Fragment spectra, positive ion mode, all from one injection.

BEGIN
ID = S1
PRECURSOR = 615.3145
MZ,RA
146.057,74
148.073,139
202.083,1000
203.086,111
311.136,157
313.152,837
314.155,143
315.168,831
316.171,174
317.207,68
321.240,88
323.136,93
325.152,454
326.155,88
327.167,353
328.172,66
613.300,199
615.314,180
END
Tentatively Urobilinogen, CCC1=C(C)C(Cc2[nH]c(Cc3[nH]c(CC4NC(=O)C(C)=C4CC)c(C)c3CCC(=O)O)c(CCC(=O)O)c2C)NC1=O or a related isomer (C33H44N4O6, [M+Na]+). Confidence 0.51. Eluted at 5.8 min.
Annotated peaks: 146.057 C7H9NNaO+ | 148.073 C7H11NNaO+ | 202.083 C10H13NNaO2+ | 615.314 C33H44N4NaO6+ (precursor)
Possible structures for C33H44N4O6 [M+Na]+ (probability): Urobilinogen, CCC1=C(C)C(Cc2[nH]c(Cc3[nH]c(CC4NC(=O)C(C)=C4CC)c(C)c3CCC(=O)O)c(CCC(=O)O)c2C)NC1=O: 0.33 | CCC1=C(C)C(Cc2[nH]c(Cc3[nH]c(CC4NC(=O)C(CC)=C4C)c(C)c3CCC(=O)O)c(CCC(=O)O)c2C)NC1=O: 0.16 | other: 0.51

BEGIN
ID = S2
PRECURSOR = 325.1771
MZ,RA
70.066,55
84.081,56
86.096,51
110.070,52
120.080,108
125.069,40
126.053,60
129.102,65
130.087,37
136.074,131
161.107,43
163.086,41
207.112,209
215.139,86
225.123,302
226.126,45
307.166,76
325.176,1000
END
Neutral losses: H2O to 307.166. Small ions: 129.102 C6H13N2O+, 86.096 C5H12N+, 84.081 C5H10N+, 70.066 C4H8N+. Often a marker: 86.096 (leucine or isoleucine immonium), 84.081 (lysine or pipecolate immonium), 70.066 (proline immonium); isomers are possible. Eluted at 2.6 min.

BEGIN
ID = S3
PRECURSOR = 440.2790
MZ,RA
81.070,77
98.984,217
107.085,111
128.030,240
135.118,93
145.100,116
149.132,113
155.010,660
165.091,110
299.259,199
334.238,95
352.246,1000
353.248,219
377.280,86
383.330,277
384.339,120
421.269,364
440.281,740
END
Best ion formula, uncertain: C21H40N2NaO6+. What was isolated is the M+1 isotope of that ion. Confidence 0.54. Eluted at 5.3 min.

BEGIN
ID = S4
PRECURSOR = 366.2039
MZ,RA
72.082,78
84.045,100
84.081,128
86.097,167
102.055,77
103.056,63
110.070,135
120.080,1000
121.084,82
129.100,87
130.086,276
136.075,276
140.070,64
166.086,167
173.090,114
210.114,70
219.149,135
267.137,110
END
Ion C18H28N3O5+, likely [M+H]+ of C18H27N3O5; structure open. Confidence 0.90. Eluted at 1.8 min.
Annotated peaks: 84.045 C4H6NO+ | 84.081 C5H10N+ | 86.097 C5H12N+ | 102.055 C4H8NO2+ | 110.070 C5H8N3+ | 130.086 C6H12NO2+ | 136.075 C8H10NO+ | 140.070 C7H10NO2+ | 166.086 C9H12NO2+ | 173.090 C7H13N2O3+ | 219.149 C13H19N2O+

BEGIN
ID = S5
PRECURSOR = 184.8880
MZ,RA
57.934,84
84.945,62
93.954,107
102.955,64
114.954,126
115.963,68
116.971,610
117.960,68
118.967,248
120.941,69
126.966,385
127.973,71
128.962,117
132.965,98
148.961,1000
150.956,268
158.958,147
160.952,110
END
Likely inorganic or metal-containing ion. Confidence 0.80. Eluted at 8.7 min.

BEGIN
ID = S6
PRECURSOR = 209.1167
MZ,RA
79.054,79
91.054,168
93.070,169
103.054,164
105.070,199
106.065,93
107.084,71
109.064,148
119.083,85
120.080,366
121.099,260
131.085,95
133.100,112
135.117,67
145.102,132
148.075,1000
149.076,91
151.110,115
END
Small ions: 135.117 C10H15+, 133.100 C10H13+, 131.085 C10H11+, 105.070 C8H9+, 103.054 C8H7+, 93.070 C7H9+, 91.054 C7H7+, 79.054 C6H7+. Often a marker: 91.054 (benzyl or tropylium); isomers are possible. Eluted at 2.8 min.

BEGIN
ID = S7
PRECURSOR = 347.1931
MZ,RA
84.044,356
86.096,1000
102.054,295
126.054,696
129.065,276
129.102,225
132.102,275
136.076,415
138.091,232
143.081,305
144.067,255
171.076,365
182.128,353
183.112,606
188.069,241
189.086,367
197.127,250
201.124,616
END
Best ion formula, uncertain: C14H27N4O6+. Confidence 0.59. Eluted at 0.8 min.
Annotated peaks: 84.044 C4H6NO+ | 86.096 C5H12N+ | 102.054 C4H8NO2+ | 126.054 C6H8NO2+ | 129.065 C5H9N2O2+ | 129.102 C6H13N2O+ | 132.102 C6H14NO2+ | 136.076 C8H10NO+ | 138.091 C8H12NO+ | 143.081 C6H11N2O2+ | 144.067 C9H8N2+• | 171.076 C7H11N2O3+ | 182.128 C9H16N3O+ | 183.112 C9H15N2O2+ | 188.069 C11H10NO2+ | 189.086 C7H13N2O4+ | 197.127 C10H17N2O2+ | 201.124 C12H15N3+•

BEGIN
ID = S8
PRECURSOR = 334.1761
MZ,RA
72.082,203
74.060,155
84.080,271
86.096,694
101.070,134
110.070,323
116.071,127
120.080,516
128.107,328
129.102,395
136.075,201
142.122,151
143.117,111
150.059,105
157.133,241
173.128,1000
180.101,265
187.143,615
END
Best ion formula, uncertain: C17H24N3O4+. The call may need more than this one scan. Confidence 0.56. Eluted at 2.4 min.
Annotated peaks: 74.060 C3H8NO+ | 84.080 C5H10N+ | 86.096 C5H12N+ | 101.070 C4H9N2O+ | 110.070 C5H8N3+ | 128.107 C7H14NO+ | 129.102 C6H13N2O+ | 136.075 C8H10NO+ | 142.122 C8H16NO+ | 143.117 C7H15N2O+ | 157.133 C8H17N2O+ | 173.128 C8H17N2O2+ | 180.101 C10H14NO2+ | 187.143 C9H19N2O2+
Possible structures for C17H23N3O4 [M+H]+ (probability): Ala-Phe-Pro, CC(N)C(=O)NC(Cc1ccccc1)C(=O)N1CCCC1C(=O)O: 0.13 | Phe-Ala-Pro, CC(NC(=O)C(N)Cc1ccccc1)C(=O)N1CCCC1C(=O)O: 0.07 | other: 0.80

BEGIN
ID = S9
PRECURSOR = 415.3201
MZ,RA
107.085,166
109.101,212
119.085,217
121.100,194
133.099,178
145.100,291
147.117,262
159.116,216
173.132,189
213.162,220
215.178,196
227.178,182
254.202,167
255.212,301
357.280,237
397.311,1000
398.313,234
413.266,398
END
[M+H-2H2O]+ of C27H46O5; probably trihydroxycholestanoic acid, CC(CCCC(C)C1CCC2C3C(O)CC4CC(O)CCC4(C)C3CC(O)C12C)C(=O)O or a near isomer. Likely class: Steroids and steroid derivatives. Confidence 0.82. Eluted at 5.3 min.
Annotated peaks: 107.085 C8H11+ | 109.101 C8H13+ | 119.085 C9H11+ | 121.100 C9H13+ | 145.100 C11H13+ | 147.117 C11H15+ | 159.116 C12H15+ | 173.132 C13H17+ | 213.162 C16H21+ | 215.178 C16H23+ | 227.178 C17H23+ | 254.202 C19H26+• | 397.311 C27H41O2+
Possible structures for C27H46O5 [M+H-2H2O]+ (probability): trihydroxycholestanoic acid, CC(CCCC(C)C1CCC2C3C(O)CC4CC(O)CCC4(C)C3CC(O)C12C)C(=O)O: 0.21 | CC(CCCC(C)C1CC(O)C2C3C(O)CC4CC(O)CCC4(C)C3CCC12C)C(=O)O: 0.06 | CCC1C(O)C2C(CC(O)C3(C)C(C(C)CC(C)C(=O)O)CCC23)C2(C)CCC(O)CC12: 0.04 | other: 0.69

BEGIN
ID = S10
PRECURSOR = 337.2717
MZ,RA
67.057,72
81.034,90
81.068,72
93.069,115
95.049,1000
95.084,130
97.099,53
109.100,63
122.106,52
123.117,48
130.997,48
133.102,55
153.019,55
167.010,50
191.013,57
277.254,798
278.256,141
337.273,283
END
Small ions: 93.069 C7H9+, 81.034 C5H5O+. Eluted at 6.8 min.

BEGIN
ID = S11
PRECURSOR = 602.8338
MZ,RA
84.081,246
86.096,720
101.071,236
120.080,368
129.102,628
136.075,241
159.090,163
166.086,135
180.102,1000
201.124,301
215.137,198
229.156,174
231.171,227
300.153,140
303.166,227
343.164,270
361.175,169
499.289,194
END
Small ions: 166.086 C9H12NO2+, 101.071 C4H9N2O+, 86.096 C5H12N+, 84.081 C5H10N+. Often a marker: 86.096 (leucine or isoleucine immonium), 84.081 (lysine or pipecolate immonium); isomers are possible. Eluted at 3.4 min.

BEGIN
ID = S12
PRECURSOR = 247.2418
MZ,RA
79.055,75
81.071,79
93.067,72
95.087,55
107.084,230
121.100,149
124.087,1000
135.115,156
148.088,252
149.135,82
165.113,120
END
The ion is C18H31+. This scan alone may not settle the call. Much of the strong signal is not assigned to this ion. Eluted at 6.8 min.

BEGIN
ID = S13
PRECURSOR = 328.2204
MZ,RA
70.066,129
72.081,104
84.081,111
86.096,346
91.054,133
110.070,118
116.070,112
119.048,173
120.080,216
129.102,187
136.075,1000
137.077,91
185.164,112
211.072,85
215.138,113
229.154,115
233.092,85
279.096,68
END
Best ion formula, uncertain: C16H30N3O4+. This scan alone may not settle the call. Confidence 0.71. Eluted at 2.5 min.
Annotated peaks: 70.066 C4H8N+ | 72.081 C4H10N+ | 84.081 C5H10N+ | 86.096 C5H12N+ | 91.054 C7H7+ | 110.070 C5H8N3+ | 116.070 C5H10NO2+ | 119.048 C8H7O+ | 129.102 C6H13N2O+ | 136.075 C8H10NO+ | 185.164 C10H21N2O+ | 215.138 C10H19N2O3+ | 229.154 C11H21N2O3+
Possible structures for C16H29N3O4 [M+H]+ (probability): Leu-Pro-Val, CC(C)CC(N)C(=O)N1CCCC1C(=O)NC(C(=O)O)C(C)C: 0.17 | Ile-Pro-Val, CCC(C)C(N)C(=O)N1CCCC1C(=O)NC(C(=O)O)C(C)C: 0.14 | other: 0.69

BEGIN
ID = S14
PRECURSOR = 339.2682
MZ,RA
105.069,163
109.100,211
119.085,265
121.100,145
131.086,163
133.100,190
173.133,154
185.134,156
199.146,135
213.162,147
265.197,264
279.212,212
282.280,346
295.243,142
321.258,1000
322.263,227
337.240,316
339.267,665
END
Best ion formula, uncertain: C24H35O+. Confidence 0.55. Eluted at 5.1 min.
Annotated peaks: 105.069 C8H9+ | 109.100 C8H13+ | 119.085 C9H11+ | 121.100 C9H13+ | 131.086 C10H11+ | 133.100 C10H13+ | 199.146 C15H19+ | 213.162 C16H21+ | 321.258 C24H33+ | 339.267 C24H35O+ (precursor)
Possible structures for C24H34O [M+H]+ (probability): CC12CCC3C(CCC4CC(=C5C=CC=C5)CCC43C)C1CCC2O: 0.15 | CC(=O)C1CCC2C3CCC4CC(=C5C=C5)CCC4(C)C3CCC12C: 0.03 | other: 0.82

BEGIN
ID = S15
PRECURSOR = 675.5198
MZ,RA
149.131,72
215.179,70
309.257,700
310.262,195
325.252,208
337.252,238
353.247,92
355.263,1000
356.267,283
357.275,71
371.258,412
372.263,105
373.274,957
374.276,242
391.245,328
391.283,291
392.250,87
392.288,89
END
Small ions: 149.131 C11H17+. Eluted at 5.0 min.

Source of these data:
Species: Homo sapiens
Instrument: maXis
Run details: method: positive polarity, maXis Q-TOF; material: homogenized human fecal material
Project: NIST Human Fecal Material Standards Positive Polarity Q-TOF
